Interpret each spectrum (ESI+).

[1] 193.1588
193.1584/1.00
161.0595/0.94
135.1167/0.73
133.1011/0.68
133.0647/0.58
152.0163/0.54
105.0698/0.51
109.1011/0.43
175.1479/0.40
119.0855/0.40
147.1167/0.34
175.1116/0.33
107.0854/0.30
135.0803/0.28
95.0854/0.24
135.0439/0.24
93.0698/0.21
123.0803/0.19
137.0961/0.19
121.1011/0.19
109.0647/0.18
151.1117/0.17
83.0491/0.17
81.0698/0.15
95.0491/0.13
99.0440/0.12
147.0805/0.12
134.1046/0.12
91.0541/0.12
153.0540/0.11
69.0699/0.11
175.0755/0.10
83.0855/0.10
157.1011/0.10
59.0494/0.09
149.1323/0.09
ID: The ion is C13H21O+. Estimated probability 1.00. Retention 3.5 min.
Peak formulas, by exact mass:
  59.0494 C3H7O+
  69.0699 C5H9+
  81.0698 C6H9+
  83.0491 C5H7O+
  83.0855 C6H11+
  91.0541 C7H7+
  93.0698 C7H9+
  95.0491 C6H7O+
  95.0854 C7H11+
  105.0698 C8H9+
  107.0854 C8H11+
  109.0647 C7H9O+
  109.1011 C8H13+
  119.0855 C9H11+
  121.1011 C9H13+
  123.0803 C8H11O+
  133.1011 C10H13+
  135.0803 C9H11O+
  135.1167 C10H15+
  137.0961 C9H13O+
  147.1167 C11H15+
  149.1323 C11H17+
  151.1117 C10H15O+
  175.1479 C13H19+
  193.1584 C13H21O+ (precursor)

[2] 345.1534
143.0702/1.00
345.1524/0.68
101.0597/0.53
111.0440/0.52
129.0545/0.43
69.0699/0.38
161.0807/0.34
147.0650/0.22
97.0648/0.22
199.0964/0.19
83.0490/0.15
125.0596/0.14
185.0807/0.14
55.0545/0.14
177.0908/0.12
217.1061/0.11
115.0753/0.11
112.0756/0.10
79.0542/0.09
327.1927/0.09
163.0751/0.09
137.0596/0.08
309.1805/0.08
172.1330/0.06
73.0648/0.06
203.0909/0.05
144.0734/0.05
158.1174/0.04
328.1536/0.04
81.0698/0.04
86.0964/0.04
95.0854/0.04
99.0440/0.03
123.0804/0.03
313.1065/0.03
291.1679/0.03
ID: Best ion formula, uncertain: C16H25O8+. Estimated probability 0.84. Retention 3.5 min.
Peak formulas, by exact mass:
  55.0545 C4H7+
  69.0699 C5H9+
  73.0648 C4H9O+
  79.0542 C6H7+
  83.0490 C5H7O+
  97.0648 C6H9O+
  101.0597 C5H9O2+
  111.0440 C6H7O2+
  115.0753 C6H11O2+
  125.0596 C7H9O2+
  129.0545 C6H9O3+
  137.0596 C8H9O2+
  143.0702 C7H11O3+
  147.0650 C6H11O4+
  161.0807 C7H13O4+
  163.0751 C10H11O2+
  177.0908 C11H13O2+
  185.0807 C9H13O4+
  199.0964 C10H15O4+
  203.0909 C9H15O5+
  217.1061 C10H17O5+
  345.1524 C16H25O8+ (precursor)

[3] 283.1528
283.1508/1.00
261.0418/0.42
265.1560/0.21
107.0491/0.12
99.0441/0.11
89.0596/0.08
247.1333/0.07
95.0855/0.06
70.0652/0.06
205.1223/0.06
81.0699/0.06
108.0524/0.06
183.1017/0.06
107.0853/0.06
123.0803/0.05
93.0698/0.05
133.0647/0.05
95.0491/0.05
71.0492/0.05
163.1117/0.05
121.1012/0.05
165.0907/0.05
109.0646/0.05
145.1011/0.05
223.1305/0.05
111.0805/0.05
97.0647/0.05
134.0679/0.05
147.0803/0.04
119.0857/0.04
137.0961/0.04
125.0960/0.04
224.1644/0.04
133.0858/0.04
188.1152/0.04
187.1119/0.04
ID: Precursor loses C6H10O4 to 137.0961, C6H10O5 to 121.1012. Fragments with one fitting formula: 163.1117 C11H15O+, 145.1011 C11H13+, 137.0961 C9H13O+, 133.0858 C6H13O3+, 125.0960 C8H13O+, 123.0803 C8H11O+, 121.1012 C9H13+, 119.0857 C9H11+, 111.0805 C7H11O+, 109.0646 C7H9O+, 107.0853 C8H11+, 107.0491 C7H7O+, 99.0441 C5H7O2+, 97.0647 C6H9O+, 95.0855 C7H11+, 95.0491 C6H7O+, 93.0698 C7H9+, 89.0596 C4H9O2+, 81.0699 C6H9+, 71.0492 C4H7O+, 70.0652 C4H8N+. Possible markers: 89.0596 (polyethylene glycol unit). Formula: undetermined. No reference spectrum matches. Retention 3.5 min.

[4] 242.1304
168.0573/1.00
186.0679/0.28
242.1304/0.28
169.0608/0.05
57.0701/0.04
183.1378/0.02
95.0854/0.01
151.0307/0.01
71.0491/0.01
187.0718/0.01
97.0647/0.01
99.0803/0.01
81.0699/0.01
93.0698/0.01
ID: Likely threo-Dihydrobupropion, CC(NC(C)(C)C)C(O)c1cccc(Cl)c1 (C13H20ClNO, [M+H]+). Estimated probability 0.80. Retention 3.5 min.
Peak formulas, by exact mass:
  57.0701 C4H9+
  168.0573 C9H11ClN+
  186.0679 C9H13ClNO+
  242.1304 C13H21ClNO+ (precursor)
Candidates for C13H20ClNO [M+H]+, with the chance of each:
  threo-Dihydrobupropion, CC(NC(C)(C)C)C(O)c1cccc(Cl)c1, p=80%
  CC(NC(C)(C)C)C(O)c1ccccc1Cl (in silico), p=3%
  none of these, p=17%

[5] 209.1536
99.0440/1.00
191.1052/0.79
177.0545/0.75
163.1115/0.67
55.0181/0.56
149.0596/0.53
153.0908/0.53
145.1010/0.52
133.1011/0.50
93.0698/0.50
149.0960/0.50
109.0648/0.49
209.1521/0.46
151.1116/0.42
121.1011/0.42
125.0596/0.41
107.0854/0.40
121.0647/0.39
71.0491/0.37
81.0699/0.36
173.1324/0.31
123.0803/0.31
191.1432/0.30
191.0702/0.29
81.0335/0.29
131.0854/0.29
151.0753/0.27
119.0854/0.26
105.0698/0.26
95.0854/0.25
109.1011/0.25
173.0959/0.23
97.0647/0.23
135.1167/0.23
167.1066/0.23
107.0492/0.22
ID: Ion C13H21O2+, likely [M+H]+ of C13H20O2; structure open. Estimated probability 0.81. Retention 3.5 min.
Peak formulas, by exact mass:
  55.0181 C3H3O+
  71.0491 C4H7O+
  81.0335 C5H5O+
  81.0699 C6H9+
  93.0698 C7H9+
  95.0854 C7H11+
  97.0647 C6H9O+
  99.0440 C5H7O2+
  105.0698 C8H9+
  107.0492 C7H7O+
  107.0854 C8H11+
  109.0648 C7H9O+
  109.1011 C8H13+
  119.0854 C9H11+
  121.0647 C8H9O+
  121.1011 C9H13+
  123.0803 C8H11O+
  125.0596 C7H9O2+
  131.0854 C10H11+
  133.1011 C10H13+
  135.1167 C10H15+
  145.1010 C11H13+
  149.0960 C10H13O+
  151.0753 C9H11O2+
  151.1116 C10H15O+
  153.0908 C9H13O2+
  163.1115 C11H15O+
  167.1066 C10H15O2+
  173.1324 C13H17+
  191.1432 C13H19O+
  209.1521 C13H21O2+ (precursor)

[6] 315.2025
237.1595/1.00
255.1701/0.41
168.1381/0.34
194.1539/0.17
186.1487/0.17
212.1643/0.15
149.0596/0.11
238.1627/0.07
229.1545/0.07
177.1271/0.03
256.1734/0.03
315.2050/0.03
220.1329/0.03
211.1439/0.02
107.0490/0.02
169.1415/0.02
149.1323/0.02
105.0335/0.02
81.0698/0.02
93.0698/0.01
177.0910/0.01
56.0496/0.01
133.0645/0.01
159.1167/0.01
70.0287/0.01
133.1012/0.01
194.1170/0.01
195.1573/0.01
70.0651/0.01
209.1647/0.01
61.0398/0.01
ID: Fragments with one fitting formula: 168.1381 C10H18NO+. Tentative formulas, best first: C14H27N4O4+ (95% of fragment height). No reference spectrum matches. Retention 3.6 min.

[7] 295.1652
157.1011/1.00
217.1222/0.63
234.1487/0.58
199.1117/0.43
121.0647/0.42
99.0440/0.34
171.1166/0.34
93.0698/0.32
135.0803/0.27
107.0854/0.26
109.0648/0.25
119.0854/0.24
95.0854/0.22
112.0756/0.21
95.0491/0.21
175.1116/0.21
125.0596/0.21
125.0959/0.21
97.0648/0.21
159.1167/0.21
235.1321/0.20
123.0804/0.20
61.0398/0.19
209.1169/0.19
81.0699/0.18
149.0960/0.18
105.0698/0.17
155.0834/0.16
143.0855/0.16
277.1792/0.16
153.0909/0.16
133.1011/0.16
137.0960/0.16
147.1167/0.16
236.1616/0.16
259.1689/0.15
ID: Ion C15H23N2O4+, likely [M+H]+ of C15H22N2O4; structure open. A better scan would help confirm this. Estimated probability 0.79. Retention 3.6 min.
Peak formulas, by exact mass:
  81.0699 C6H9+
  93.0698 C7H9+
  95.0491 C6H7O+
  95.0854 C7H11+
  97.0648 C6H9O+
  99.0440 C5H7O2+
  105.0698 C8H9+
  107.0854 C8H11+
  109.0648 C7H9O+
  112.0756 C6H10NO+
  119.0854 C9H11+
  121.0647 C8H9O+
  123.0804 C8H11O+
  125.0596 C7H9O2+
  125.0959 C8H13O+
  133.1011 C10H13+
  135.0803 C9H11O+
  137.0960 C9H13O+
  143.0855 C11H11+
  147.1167 C11H15+
  149.0960 C10H13O+
  153.0909 C9H13O2+
  157.1011 C12H13+
  159.1167 C12H15+
  171.1166 C13H15+
  175.1116 C12H15O+
  199.1117 C14H15O+
  209.1169 C12H17O3+
  217.1222 C14H17O2+
  234.1487 C14H20NO2+
  235.1321 C14H19O3+

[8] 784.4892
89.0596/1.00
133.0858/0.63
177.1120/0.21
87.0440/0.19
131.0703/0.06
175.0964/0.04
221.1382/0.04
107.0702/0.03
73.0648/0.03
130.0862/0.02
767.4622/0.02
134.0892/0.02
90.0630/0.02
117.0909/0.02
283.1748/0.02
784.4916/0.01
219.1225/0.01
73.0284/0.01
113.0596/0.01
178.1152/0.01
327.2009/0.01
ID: Likely HO-PEG17-OH, OCCOCCOCCOCCOCCOCCOCCOCCOCCOCCOCCOCCOCCOCCOCCOCCOCCO (C34H70O18, [M+NH4]+). Estimated probability 0.87. Retention 3.6 min.
Peak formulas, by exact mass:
  87.0440 C4H7O2+
  89.0596 C4H9O2+
  131.0703 C6H11O3+
  133.0858 C6H13O3+
  175.0964 C8H15O4+
  177.1120 C8H17O4+
  784.4916 C34H74NO18+ (precursor)
Candidates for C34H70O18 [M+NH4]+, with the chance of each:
  HO-PEG17-OH, OCCOCCOCCOCCOCCOCCOCCOCCOCCOCCOCCOCCOCCOCCOCCOCCOCCO, p=87%
  none of these, p=13%

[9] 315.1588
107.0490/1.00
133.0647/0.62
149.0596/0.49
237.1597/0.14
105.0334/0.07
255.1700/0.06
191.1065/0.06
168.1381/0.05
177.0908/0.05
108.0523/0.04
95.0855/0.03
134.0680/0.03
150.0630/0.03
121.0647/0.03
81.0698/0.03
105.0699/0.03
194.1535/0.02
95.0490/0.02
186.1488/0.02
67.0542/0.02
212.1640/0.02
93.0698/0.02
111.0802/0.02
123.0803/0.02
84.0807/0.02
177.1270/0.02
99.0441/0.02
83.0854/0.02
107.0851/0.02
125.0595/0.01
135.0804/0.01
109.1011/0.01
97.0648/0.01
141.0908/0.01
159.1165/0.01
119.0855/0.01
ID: Likely Platyphyllonol, O=C(CCc1ccc(O)cc1)CC(O)CCc1ccc(O)cc1 or a close isomer (C19H22O4, [M+H]+). Class: Diarylheptanoids. Estimated probability 0.82. Retention 3.6 min.
Peak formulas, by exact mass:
  105.0334 C7H5O+
  107.0490 C7H7O+
  133.0647 C9H9O+
  149.0596 C9H9O2+
  177.0908 C11H13O2+
  191.1065 C12H15O2+
Candidates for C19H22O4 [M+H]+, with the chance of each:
  Platyphyllonol, O=C(CCc1ccc(O)cc1)CC(O)CCc1ccc(O)cc1, p=23%
  none of these, p=77%

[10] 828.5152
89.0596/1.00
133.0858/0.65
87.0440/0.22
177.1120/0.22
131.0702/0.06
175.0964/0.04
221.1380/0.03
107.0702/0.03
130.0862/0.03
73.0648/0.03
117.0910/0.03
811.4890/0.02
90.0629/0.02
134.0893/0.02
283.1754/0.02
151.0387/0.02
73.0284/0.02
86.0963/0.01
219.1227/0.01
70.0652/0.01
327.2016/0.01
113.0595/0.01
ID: Likely OCCOCCOCCOCCOCCOCCOCCOCCOCCOCCOCCOCCOCCOCCOCCOCCOCCOCCO (C36H74O19, [M+NH4]+). Estimated probability 0.70. Retention 3.6 min.
Peak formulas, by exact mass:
  87.0440 C4H7O2+
  89.0596 C4H9O2+
  131.0702 C6H11O3+
  133.0858 C6H13O3+
  175.0964 C8H15O4+
  177.1120 C8H17O4+
Candidates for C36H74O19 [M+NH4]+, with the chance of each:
  OCCOCCOCCOCCOCCOCCOCCOCCOCCOCCOCCOCCOCCOCCOCCOCCOCCOCCO, p=70%
  none of these, p=30%

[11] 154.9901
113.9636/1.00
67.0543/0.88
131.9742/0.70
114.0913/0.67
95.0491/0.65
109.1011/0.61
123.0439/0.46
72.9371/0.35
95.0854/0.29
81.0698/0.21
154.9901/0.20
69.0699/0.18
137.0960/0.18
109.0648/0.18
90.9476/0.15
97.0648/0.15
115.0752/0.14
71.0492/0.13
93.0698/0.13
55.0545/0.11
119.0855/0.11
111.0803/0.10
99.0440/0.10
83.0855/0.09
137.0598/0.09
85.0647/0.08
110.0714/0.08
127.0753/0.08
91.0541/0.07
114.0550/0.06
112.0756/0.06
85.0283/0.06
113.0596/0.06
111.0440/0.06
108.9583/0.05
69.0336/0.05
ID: Likely iron adduct ion: FeC4H7N2O+. A better scan would help confirm this. Estimated probability 0.87. Retention 3.7 min.

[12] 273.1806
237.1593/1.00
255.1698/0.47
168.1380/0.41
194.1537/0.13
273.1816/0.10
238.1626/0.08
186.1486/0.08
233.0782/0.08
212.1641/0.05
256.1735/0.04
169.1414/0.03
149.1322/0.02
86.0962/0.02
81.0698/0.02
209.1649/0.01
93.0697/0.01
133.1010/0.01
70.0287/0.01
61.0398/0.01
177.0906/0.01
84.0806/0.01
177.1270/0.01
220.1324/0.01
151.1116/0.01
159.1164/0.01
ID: Ion C13H25N2O4+, likely [M+H]+ of C13H24N2O4; structure open. Class: Fatty Acyls. A better scan would help confirm this. Estimated probability 0.80. Retention 3.7 min.
Peak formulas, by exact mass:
  168.1380 C10H18NO+
  186.1486 C10H20NO2+
  194.1537 C12H20NO+
  212.1641 C12H22NO2+
  237.1593 C13H21N2O2+
  255.1698 C13H23N2O3+
  273.1816 C13H25N2O4+ (precursor)

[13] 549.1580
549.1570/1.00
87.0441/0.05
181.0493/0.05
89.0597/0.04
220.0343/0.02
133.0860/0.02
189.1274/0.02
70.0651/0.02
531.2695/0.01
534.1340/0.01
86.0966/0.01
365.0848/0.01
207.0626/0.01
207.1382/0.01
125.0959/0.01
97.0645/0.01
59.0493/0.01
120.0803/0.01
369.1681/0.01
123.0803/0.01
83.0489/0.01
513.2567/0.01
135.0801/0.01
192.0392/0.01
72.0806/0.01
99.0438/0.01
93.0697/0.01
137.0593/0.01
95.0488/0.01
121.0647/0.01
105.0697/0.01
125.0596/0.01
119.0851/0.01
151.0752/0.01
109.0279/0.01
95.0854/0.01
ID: Fragments with one fitting formula: 135.0801 C9H11O+, 133.0860 C6H13O3+, 125.0959 C8H13O+, 125.0596 C7H9O2+, 123.0803 C8H11O+, 121.0647 C8H9O+, 120.0803 C8H10N+, 119.0851 C9H11+, 105.0697 C8H9+, 99.0438 C5H7O2+, 97.0645 C6H9O+, 95.0854 C7H11+, 95.0488 C6H7O+, 93.0697 C7H9+, 89.0597 C4H9O2+, 87.0441 C4H7O2+, 86.0966 C5H12N+, 83.0489 C5H7O+, 72.0806 C4H10N+, 70.0651 C4H8N+, 59.0493 C3H7O+. Possible markers: 133.0860 (polyethylene glycol unit), 120.0803 (phenylalanine immonium), 89.0597 (polyethylene glycol unit). Formula: undetermined. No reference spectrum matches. Retention 3.7 min.

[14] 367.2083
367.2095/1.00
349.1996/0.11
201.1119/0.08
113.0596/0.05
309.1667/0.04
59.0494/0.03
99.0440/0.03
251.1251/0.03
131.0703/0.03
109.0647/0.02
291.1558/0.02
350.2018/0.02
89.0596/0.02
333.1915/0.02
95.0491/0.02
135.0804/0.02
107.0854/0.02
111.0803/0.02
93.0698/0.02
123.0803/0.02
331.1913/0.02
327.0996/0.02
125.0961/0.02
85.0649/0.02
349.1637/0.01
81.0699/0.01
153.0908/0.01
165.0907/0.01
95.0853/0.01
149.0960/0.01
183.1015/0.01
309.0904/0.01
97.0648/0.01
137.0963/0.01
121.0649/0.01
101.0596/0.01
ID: Best ion formula, uncertain: C18H32NaO6+. Estimated probability 0.61. Retention 3.7 min.
Peak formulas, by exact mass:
  59.0494 C3H7O+
  81.0699 C6H9+
  85.0649 C5H9O+
  89.0596 C4H9O2+
  93.0698 C7H9+
  95.0491 C6H7O+
  95.0853 C7H11+
  97.0648 C6H9O+
  99.0440 C5H7O2+
  101.0596 C5H9O2+
  107.0854 C8H11+
  109.0647 C7H9O+
  111.0803 C7H11O+
  113.0596 C6H9O2+
  121.0649 C8H9O+
  123.0803 C8H11O+
  125.0961 C8H13O+
  131.0703 C6H11O3+
  135.0804 C9H11O+
  137.0963 C9H13O+
  149.0960 C10H13O+
  153.0908 C9H13O2+
  165.0907 C10H13O2+
  183.1015 C10H15O3+
  201.1119 C10H17O4+
  251.1251 C12H20NaO4+
  291.1558 C15H24NaO4+
  309.1667 C15H26NaO5+
  349.1996 C18H30NaO5+
  367.2095 C18H32NaO6+ (precursor)

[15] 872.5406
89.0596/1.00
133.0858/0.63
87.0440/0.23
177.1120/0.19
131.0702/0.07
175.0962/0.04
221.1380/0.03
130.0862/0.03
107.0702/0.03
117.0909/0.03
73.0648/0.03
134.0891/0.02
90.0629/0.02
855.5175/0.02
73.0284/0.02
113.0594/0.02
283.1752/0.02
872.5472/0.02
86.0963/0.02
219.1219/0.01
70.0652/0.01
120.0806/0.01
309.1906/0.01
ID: Likely OCCOCCOCCOCCOCCOCCOCCOCCOCCOCCOCCOCCOCCOCCOCCOCCOCCOCCOCCO (C38H78O20, [M+NH4]+). Class: Organooxygen compounds. Estimated probability 0.73. Retention 3.7 min.
Peak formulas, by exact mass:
  87.0440 C4H7O2+
  89.0596 C4H9O2+
  131.0702 C6H11O3+
  133.0858 C6H13O3+
  175.0962 C8H15O4+
  177.1120 C8H17O4+
  872.5472 C38H82NO20+ (precursor)
Candidates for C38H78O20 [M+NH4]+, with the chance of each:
  OCCOCCOCCOCCOCCOCCOCCOCCOCCOCCOCCOCCOCCOCCOCCOCCOCCOCCOCCO, p=73%
  none of these, p=27%

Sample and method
Source given for the study: built environment
MS platform: Q Exactive
Setting: office building
Surface location: stair_handrail
Extract: 50% ethanol
Material: metal surface swab
Method: C18 positive ESI Q Exactive Plus
Title: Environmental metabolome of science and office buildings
Keywords: built environment
